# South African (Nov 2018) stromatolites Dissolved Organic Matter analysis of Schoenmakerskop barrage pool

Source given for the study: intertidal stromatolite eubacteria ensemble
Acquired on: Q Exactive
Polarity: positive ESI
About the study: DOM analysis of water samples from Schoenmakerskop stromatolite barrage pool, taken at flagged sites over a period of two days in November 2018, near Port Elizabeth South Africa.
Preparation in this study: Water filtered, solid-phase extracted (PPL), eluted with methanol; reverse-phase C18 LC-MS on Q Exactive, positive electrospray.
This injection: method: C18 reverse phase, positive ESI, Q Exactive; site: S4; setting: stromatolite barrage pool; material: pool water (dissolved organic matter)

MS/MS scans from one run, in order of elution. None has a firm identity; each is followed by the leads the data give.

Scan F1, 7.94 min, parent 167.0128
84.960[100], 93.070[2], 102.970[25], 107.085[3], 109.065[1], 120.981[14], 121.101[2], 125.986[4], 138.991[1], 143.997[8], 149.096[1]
Likely inorganic or metal-containing ion. Confidence 0.80.

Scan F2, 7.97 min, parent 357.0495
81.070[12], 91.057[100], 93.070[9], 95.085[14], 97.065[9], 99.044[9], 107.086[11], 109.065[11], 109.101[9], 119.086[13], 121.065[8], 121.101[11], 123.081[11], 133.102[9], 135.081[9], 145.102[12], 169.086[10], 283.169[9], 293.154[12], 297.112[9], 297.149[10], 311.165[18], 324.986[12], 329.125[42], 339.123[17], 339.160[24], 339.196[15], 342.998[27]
By mass alone: 145.102 C11H13+, 123.081 C8H11O+, 121.065 C8H9O+, 119.086 C9H11+, 109.101 C8H13+, 109.065 C7H9O+, 107.086 C8H11+, 99.044 C5H7O2+, 97.065 C6H9O+, 95.085 C7H11+, 93.070 C7H9+, 81.070 C6H9+.

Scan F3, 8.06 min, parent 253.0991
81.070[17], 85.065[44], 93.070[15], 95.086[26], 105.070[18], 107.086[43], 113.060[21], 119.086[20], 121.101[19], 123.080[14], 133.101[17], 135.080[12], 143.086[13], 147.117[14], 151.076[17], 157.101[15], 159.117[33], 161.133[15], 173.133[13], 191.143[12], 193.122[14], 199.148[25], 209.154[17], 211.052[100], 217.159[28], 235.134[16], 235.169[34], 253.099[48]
Ion formula probably C18H14Na+. This ion alone may not settle the call.

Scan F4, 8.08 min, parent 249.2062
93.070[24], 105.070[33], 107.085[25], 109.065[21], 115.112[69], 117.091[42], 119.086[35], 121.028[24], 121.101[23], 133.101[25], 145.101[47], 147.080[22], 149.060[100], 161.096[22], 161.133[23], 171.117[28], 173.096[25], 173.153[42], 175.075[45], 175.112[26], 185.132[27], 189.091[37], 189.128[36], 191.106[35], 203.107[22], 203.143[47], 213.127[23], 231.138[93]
Ion C13H29O4+, likely [M+H]+ of C13H28O4; structure open.

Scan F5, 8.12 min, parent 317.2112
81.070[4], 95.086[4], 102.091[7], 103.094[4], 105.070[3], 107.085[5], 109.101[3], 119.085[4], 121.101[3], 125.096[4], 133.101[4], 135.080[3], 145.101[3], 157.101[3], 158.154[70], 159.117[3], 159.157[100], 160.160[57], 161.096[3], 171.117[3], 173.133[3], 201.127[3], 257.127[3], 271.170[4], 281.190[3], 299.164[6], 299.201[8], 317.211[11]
Ion formula C20H29O3+; adduct and structure open. Much of the strong signal is not assigned to this ion.

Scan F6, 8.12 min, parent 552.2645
81.070[2], 87.044[30] C4H7O2+, 95.085[2], 105.055[7] C4H9O3+, 107.086[2], 109.065[1], 109.102[1], 121.101[2], 133.101[1], 135.081[2], 149.096[2], 155.070[100] C8H11O3+, 158.154[4] C9H20NO+, 161.096[2], 173.081[26] C8H13O4+, 177.091[2], 191.091[12] C8H15O5+, 205.123[2], 241.107[13] C12H17O5+, 259.118[29] C12H19O6+, 277.128[10] C12H21O7+, 327.145[1], 345.154[12] C16H25O8+, 363.165[6] C16H27O9+, 431.191[3], 449.203[2], 517.247[3], 535.214[2]
[M+NH4]+ of C24H38O13, probably CC(O)CC(=O)OC(C)CC(=O)OC(C)CC(=O)OC(C)CC(=O)OC(C)CC(=O)OC(C)CC(=O)O. Confidence 0.75.
Candidates for C24H38O13 [M+NH4]+, with the chance of each: CC(O)CC(=O)OC(C)CC(=O)OC(C)CC(=O)OC(C)CC(=O)OC(C)CC(=O)OC(C)CC(=O)O: 0.75; something else: 0.25

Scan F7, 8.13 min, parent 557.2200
81.070[3] C6H9+, 93.070[2] C7H9+, 95.085[2] C7H11+, 99.044[2] C5H7O2+, 105.069[2] C8H9+, 107.085[3] C8H11+, 121.101[2], 133.101[2], 135.080[2], 147.080[2] C10H11O+, 149.096[2] C10H13O+, 158.153[2], 163.111[2] C11H15O+, 187.112[2] C13H15O+, 195.063[26] C8H12NaO4+, 201.128[2] C14H17O+, 213.073[11] C8H14NaO5+, 215.105[2] C12H16NaO2+, 241.121[2], 281.070[2], 281.099[41] C12H18NaO6+, 299.109[16] C12H20NaO7+, 367.136[25] C16H24NaO8+, 385.147[11] C16H26NaO9+, 453.173[13] C20H30NaO10+, 471.184[8] C20H32NaO11+ (C4H6O2 lost), 539.266[3], 557.218[100] C24H38NaO13+ (precursor)
[M+Na]+ of C24H38O13, probably CC(O)CC(=O)OC(C)CC(=O)OC(C)CC(=O)OC(C)CC(=O)OC(C)CC(=O)OC(C)CC(=O)O. Confidence 0.77.
Candidates for C24H38O13 [M+Na]+, with the chance of each: CC(O)CC(=O)OC(C)CC(=O)OC(C)CC(=O)OC(C)CC(=O)OC(C)CC(=O)OC(C)CC(=O)O: 0.77; something else: 0.23

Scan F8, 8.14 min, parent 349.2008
81.070[21] C6H9+, 93.070[21] C7H9+, 95.049[17] C6H7O+, 95.085[25] C7H11+, 105.070[20] C8H9+, 107.085[27] C8H11+, 109.065[22] C7H9O+, 109.101[23] C8H13+, 119.085[25] C9H11+, 121.101[22], 123.081[19] C8H11O+, 133.101[25], 135.080[26], 145.101[19] C11H13+, 147.117[18] C11H15+, 149.096[21] C10H13O+, 157.101[20] C12H13+, 158.154[23], 159.117[22] C12H15+, 171.117[17] C13H15+, 173.096[16] C12H13O+, 285.185[39] C19H25O2+ (CH2O2 + H2O lost), 289.180[18] C18H25O3+ (C2H4O2 lost), 303.196[38] C19H27O3+ (CH2O2 lost), 313.180[37] C20H25O3+ (2 H2O lost), 331.153[19], 331.190[69] C20H27O4+ (H2O lost), 349.200[100] C20H29O5+ (precursor)
Ion C20H29O5+, likely [M+H]+ of C20H28O5; structure open. Confidence 0.88.
